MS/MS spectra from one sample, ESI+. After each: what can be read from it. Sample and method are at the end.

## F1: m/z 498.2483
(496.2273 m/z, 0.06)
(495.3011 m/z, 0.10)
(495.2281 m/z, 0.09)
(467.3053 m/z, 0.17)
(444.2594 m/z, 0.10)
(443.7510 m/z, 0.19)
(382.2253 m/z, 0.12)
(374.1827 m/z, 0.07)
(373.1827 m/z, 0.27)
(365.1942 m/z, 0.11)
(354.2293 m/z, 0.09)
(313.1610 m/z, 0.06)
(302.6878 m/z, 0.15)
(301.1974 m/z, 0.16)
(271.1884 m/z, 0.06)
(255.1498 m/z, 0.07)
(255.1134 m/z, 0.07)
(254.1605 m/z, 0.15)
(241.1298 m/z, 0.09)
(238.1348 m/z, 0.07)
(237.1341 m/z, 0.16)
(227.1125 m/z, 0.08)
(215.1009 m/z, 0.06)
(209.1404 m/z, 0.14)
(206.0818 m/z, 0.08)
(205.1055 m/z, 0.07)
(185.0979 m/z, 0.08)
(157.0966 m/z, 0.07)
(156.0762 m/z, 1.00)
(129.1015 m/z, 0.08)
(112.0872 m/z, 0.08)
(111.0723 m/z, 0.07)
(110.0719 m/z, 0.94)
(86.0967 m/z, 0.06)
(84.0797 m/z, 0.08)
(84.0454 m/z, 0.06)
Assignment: Small ions: 112.0872 C5H10N3+, 110.0719 C5H8N3+, 86.0967 C5H12N+. Possible markers: 110.0719 (histidine immonium). No confident formula. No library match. Observed at 3.3 min.

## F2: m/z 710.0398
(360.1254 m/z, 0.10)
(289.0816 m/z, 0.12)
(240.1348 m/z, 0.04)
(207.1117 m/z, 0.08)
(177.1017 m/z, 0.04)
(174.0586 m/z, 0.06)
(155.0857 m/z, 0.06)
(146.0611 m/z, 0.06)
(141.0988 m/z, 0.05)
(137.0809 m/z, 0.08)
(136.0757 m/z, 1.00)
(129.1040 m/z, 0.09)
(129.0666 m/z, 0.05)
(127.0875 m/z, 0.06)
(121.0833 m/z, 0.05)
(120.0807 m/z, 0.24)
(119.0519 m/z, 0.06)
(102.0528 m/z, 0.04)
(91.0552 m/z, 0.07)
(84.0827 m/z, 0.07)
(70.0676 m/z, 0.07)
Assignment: Small ions: 155.0857 C12H11+, 136.0757 C8H10NO+, 127.0875 C6H11N2O+, 120.0807 C8H10N+. Possible markers: 136.0757 (tyrosine immonium), 120.0807 (phenylalanine immonium). No confident formula. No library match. Observed at 3.7 min.

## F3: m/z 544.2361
(539.2477 m/z, 0.05)
(410.1825 m/z, 0.07) C21H24N5O4+
(398.1834 m/z, 0.08) C20H24N5O4+
(381.1569 m/z, 0.06) C20H21N4O4+
(324.1331 m/z, 0.16)
(302.1110 m/z, 0.10)
(297.1407 m/z, 0.18)
(296.1390 m/z, 0.59) C17H18N3O2+
(285.0880 m/z, 0.08) C15H13N2O4+
(270.1257 m/z, 0.05) C12H17FN3O3+
(269.1447 m/z, 0.05) C17H18FN2+
(268.1452 m/z, 0.18)
(244.1069 m/z, 0.07)
(240.1458 m/z, 0.06) C10H18N5O2+
(227.0847 m/z, 0.05)
(216.1135 m/z, 0.07) C12H14N3O+
(215.0871 m/z, 0.04) C14H12FO+
(209.0916 m/z, 0.18)
(197.0731 m/z, 0.07) C9H10FN2O2+
(188.0856 m/z, 0.05)
(187.0865 m/z, 0.06) C11H11N2O+
(186.1055 m/z, 0.05)
(181.0980 m/z, 0.33)
(171.0927 m/z, 0.06)
(170.0588 m/z, 0.06)
(169.0765 m/z, 0.44) C11H9N2+
(160.0925 m/z, 0.09)
(159.0916 m/z, 0.65) C10H11N2+
(158.0819 m/z, 0.09) C7H12NO3+
(144.0837 m/z, 0.05)
(137.0787 m/z, 0.13)
(136.0761 m/z, 1.00) C8H10NO+
(133.0611 m/z, 0.35) C4H9N2O3+
(132.0800 m/z, 0.07)
(130.0652 m/z, 0.71) C9H8N+
(87.0565 m/z, 0.07)
Assignment: Tentative composition C30H31FN5O4+. Observed at 4.6 min.

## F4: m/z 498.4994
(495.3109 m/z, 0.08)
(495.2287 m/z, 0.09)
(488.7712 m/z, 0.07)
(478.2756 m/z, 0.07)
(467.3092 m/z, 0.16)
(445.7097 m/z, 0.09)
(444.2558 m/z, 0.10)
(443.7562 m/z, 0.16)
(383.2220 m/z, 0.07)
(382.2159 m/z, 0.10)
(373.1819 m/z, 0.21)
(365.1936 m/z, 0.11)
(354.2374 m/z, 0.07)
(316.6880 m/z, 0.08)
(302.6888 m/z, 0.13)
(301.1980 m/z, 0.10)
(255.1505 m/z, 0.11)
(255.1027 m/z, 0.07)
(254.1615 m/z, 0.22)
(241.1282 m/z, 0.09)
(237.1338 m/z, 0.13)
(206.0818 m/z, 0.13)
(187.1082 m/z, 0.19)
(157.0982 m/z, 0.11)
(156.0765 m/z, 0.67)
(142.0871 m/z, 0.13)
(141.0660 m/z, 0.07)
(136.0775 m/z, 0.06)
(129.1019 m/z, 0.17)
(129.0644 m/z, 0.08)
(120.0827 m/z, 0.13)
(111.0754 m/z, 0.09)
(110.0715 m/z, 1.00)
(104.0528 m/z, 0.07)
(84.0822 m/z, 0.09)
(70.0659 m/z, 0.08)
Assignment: Small ions: 156.0765 C6H10N3O2+, 142.0871 C7H12NO2+, 141.0660 C6H9N2O2+, 110.0715 C5H8N3+, 70.0659 C4H8N+. Possible markers: 110.0715 (histidine immonium). No confident formula. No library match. Observed at 3.3 min.

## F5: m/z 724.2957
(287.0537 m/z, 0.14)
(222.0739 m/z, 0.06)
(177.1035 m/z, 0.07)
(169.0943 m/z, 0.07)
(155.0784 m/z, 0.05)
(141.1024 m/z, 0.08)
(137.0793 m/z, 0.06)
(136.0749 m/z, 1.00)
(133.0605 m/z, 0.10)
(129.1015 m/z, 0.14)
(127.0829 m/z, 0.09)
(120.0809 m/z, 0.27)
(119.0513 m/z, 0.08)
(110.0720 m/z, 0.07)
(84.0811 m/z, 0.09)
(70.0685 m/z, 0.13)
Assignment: Small ions: 141.1024 C7H13N2O+, 120.0809 C8H10N+, 84.0811 C5H10N+. Possible markers: 120.0809 (phenylalanine immonium). No confident formula. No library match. Observed at 3.7 min.

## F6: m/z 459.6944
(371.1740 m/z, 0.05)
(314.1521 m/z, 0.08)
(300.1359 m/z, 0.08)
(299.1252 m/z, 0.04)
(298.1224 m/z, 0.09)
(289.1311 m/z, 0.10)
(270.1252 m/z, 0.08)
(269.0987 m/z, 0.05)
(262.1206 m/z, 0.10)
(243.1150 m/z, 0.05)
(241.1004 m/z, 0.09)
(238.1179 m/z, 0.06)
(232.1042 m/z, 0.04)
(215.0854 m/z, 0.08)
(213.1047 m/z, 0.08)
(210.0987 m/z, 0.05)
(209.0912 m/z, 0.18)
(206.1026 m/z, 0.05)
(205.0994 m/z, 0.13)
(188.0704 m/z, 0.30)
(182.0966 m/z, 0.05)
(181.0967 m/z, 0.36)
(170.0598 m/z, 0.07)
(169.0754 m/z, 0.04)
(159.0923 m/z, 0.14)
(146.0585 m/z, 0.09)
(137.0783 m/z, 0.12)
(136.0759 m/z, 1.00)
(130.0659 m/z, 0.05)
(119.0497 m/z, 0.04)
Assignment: Small ions: 159.0923 C10H11N2+, 136.0759 C8H10NO+, 130.0659 C9H8N+. Possible markers: 136.0759 (tyrosine immonium). No confident formula. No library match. Observed at 4.6 min.

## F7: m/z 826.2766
(826.2759 m/z, 0.37) C37H48NO20+ (precursor)
(681.2211 m/z, 0.06)
(680.2184 m/z, 0.18) C31H38NO16+
(534.1602 m/z, 0.09) C25H28NO12+
(518.1628 m/z, 0.05)
(373.1099 m/z, 0.17)
(372.1080 m/z, 1.00) C19H18NO7+
(355.0809 m/z, 0.14) C19H15O7+
Assignment: Tentative composition C37H48NO20+. Observed at 3.3 min.

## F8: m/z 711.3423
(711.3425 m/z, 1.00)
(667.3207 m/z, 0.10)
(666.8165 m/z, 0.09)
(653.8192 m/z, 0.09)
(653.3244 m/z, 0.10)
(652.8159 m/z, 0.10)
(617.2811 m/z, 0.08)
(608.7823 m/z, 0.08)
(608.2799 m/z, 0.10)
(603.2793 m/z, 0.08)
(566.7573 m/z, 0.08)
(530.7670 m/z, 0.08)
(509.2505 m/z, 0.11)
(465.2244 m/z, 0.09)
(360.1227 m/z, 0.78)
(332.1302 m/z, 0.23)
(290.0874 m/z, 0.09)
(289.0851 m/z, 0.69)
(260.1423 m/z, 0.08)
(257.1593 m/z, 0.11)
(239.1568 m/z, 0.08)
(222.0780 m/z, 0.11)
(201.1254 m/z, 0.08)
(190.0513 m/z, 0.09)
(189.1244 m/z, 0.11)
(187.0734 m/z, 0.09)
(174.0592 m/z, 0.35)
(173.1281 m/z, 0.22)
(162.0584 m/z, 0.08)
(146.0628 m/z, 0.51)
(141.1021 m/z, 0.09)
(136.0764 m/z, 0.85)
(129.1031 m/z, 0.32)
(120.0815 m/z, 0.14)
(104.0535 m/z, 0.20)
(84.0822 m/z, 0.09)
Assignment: Small ions: 136.0764 C8H10NO+, 129.1031 C6H13N2O+, 120.0815 C8H10N+. Possible markers: 136.0764 (tyrosine immonium), 120.0815 (phenylalanine immonium). No confident formula. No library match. Observed at 3.7 min.

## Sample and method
Source given for the study: food metagenome
Instrument: maXis
Sample: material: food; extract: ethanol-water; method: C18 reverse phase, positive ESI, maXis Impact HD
Project: GFOP - Food - Plate1-26;28
Tags: Food, Global FoodOmics, GFOP, Beverage
Accession: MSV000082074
